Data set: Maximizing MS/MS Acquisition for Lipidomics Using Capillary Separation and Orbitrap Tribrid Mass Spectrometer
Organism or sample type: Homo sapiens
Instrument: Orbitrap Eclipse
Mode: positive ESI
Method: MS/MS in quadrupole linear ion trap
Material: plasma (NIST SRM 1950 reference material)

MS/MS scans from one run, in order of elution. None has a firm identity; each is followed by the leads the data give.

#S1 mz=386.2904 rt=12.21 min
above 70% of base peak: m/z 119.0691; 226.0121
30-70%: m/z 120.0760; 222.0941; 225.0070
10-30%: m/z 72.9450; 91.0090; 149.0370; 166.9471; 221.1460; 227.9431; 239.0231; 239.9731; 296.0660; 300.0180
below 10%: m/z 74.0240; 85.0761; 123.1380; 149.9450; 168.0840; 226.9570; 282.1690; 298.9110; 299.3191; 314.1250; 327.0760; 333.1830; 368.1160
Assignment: Ion formula probably C21H40NO5+. This scan alone may not settle the call. Some main peaks are unassigned, so the spectrum may be mixed.

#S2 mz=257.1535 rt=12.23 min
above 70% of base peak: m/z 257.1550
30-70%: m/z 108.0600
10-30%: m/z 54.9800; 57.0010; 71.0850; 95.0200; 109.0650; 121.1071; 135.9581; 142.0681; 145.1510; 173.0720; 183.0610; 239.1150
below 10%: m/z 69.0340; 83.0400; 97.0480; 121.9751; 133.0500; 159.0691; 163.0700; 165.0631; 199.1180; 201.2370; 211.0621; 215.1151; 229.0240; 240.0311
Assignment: No confident formula. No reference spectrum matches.

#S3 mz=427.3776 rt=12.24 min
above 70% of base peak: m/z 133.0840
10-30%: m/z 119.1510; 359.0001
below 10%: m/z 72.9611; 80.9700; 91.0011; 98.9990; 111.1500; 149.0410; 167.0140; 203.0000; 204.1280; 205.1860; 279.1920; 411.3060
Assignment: Ion formula probably C26H51O4+. This scan alone may not settle the call. Some main peaks are unassigned, so the spectrum may be mixed.
